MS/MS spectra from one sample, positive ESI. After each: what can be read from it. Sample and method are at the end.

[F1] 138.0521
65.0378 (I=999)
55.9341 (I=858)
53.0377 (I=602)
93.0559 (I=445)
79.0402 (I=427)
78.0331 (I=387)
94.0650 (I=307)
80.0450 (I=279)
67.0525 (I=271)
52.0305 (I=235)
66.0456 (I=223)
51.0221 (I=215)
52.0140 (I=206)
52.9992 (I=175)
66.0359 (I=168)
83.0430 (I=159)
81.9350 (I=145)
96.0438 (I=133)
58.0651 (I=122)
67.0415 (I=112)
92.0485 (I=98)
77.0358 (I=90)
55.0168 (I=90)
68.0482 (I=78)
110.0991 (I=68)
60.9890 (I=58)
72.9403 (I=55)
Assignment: Small ions: 58.0651 C3H8N+, 55.0168 C3H3O+. Retention 54 s.

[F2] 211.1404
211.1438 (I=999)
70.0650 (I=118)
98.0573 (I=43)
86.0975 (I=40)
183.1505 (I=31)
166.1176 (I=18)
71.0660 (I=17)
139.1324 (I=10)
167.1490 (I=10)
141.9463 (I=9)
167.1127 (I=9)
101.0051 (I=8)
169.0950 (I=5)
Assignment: Small ions: 70.0650 C4H8N+. Often a marker: 70.0650 (proline immonium); isomers are possible. Retention 72 s.

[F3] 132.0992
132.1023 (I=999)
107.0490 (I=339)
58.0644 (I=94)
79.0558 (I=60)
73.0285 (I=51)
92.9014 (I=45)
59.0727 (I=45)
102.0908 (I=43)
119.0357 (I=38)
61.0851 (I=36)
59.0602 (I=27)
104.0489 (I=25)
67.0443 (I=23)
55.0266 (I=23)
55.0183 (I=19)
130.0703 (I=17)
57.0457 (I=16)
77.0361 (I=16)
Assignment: Small ions: 59.0602 C2H7N2+, 58.0644 C3H8N+. Retention 22 s.

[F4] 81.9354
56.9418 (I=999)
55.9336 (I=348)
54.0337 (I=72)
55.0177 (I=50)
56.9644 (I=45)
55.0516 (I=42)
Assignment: Likely inorganic or metal-containing ion. Retention 24 s.

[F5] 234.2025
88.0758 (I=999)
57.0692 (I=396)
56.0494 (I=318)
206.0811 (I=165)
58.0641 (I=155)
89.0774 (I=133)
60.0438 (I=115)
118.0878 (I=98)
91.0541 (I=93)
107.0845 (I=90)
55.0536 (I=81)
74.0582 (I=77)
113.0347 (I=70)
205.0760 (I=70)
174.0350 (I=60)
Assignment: Small ions: 74.0582 C3H8NO+. Retention 85 s.

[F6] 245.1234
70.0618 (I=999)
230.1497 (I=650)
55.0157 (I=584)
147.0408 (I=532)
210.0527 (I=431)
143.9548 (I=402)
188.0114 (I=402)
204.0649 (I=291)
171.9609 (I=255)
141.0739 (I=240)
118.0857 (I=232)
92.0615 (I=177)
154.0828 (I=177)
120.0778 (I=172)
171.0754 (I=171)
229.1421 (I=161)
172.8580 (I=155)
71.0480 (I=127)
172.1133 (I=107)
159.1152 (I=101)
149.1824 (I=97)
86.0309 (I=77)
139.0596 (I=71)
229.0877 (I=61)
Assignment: Tentative composition C12H18N2NaO2+. Another ion of the same compound would help confirm this. Much of the strong signal is not assigned to this ion. Retention 80 s.

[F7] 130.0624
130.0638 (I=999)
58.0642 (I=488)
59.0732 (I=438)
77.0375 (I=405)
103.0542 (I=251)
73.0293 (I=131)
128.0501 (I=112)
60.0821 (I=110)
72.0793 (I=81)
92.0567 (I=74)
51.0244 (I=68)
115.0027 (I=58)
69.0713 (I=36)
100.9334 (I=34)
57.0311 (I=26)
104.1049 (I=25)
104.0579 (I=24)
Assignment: Small ions: 73.0293 C3H5O2+, 69.0713 C5H9+, 51.0244 C4H3+. Retention 86 s.

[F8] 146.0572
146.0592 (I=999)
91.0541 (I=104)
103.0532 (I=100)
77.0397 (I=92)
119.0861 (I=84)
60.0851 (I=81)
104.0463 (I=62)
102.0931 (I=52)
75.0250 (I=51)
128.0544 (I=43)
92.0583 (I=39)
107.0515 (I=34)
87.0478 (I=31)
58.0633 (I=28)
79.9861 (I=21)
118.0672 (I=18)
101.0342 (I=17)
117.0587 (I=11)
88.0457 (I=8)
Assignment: Neutral losses: C2H2O to 104.0463. Small ions: 91.0541 C7H7+, 58.0633 C3H8N+. Often a marker: 91.0541 (benzyl or tropylium); isomers are possible. Retention 65 s.

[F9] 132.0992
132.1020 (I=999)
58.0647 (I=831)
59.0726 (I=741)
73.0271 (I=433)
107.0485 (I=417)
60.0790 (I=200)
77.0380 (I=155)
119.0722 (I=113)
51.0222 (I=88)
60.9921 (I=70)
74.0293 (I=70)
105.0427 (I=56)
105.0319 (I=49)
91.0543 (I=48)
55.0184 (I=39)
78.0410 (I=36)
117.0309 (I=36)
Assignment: Neutral losses: C3H9N to 73.0271. Small ions: 73.0271 C3H5O2+, 60.0790 C3H10N+, 58.0647 C3H8N+. Retention 58 s.

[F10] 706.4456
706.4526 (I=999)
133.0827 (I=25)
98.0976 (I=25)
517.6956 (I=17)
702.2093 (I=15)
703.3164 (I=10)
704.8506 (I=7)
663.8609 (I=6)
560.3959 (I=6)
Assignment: Tentative composition C39H64NO10+. This scan alone may not settle the call. Retention 87 s.

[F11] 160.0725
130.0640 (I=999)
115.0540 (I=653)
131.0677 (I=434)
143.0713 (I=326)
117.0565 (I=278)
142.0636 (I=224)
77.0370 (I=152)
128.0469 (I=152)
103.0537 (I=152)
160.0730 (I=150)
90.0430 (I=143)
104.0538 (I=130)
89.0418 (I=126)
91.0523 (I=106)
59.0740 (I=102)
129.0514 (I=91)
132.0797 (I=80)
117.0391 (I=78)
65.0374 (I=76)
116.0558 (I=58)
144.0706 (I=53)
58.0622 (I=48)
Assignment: Composition C8H11NNaO+; not identified further. Another ion of the same compound would help confirm this. Retention 32 s.

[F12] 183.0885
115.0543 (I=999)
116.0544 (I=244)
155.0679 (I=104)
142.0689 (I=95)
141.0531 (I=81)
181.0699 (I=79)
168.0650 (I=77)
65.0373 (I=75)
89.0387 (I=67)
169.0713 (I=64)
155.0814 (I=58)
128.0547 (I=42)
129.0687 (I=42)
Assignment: Small ions: 115.0543 C9H7+, 89.0387 C7H5+. Retention 69 s.

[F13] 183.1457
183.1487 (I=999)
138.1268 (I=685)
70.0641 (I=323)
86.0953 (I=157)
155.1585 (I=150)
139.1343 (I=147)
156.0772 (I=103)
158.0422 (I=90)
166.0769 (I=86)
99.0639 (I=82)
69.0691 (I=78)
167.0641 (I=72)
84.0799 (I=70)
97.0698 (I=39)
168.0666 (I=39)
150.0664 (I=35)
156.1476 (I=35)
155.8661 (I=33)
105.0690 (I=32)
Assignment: Small ions: 86.0953 C5H12N+. Often a marker: 86.0953 (leucine or isoleucine immonium); isomers are possible. Retention 71 s.

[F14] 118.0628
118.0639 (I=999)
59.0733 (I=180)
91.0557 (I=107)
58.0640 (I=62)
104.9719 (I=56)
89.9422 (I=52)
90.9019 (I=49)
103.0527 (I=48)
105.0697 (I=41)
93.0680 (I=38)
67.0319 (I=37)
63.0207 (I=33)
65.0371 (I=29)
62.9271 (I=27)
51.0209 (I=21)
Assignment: Not annotated. Retention 87 s.

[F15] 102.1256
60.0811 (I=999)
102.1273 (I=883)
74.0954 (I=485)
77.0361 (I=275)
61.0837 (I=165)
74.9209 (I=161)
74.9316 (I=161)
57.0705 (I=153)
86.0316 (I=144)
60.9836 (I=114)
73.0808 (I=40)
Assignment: Neutral losses: C2H4 to 74.0954. Small ions: 74.0954 C4H12N+. Retention 23 s.

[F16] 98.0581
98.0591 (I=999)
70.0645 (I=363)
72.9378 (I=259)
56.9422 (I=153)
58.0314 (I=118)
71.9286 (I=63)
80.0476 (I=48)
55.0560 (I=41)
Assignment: Neutral losses: H2O to 80.0476. Small ions: 70.0645 C4H8N+. Often a marker: 70.0645 (proline immonium); isomers are possible. Retention 71 s.

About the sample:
Species: Antarctic bacteria
Mass spectrometer: Agilent QTOF
Run details: treatment: untreated control; medium: SCA
Project: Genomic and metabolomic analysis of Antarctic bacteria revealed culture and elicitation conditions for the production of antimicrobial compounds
Keywords: Metabolome, Antarctic, Bacteria
Repository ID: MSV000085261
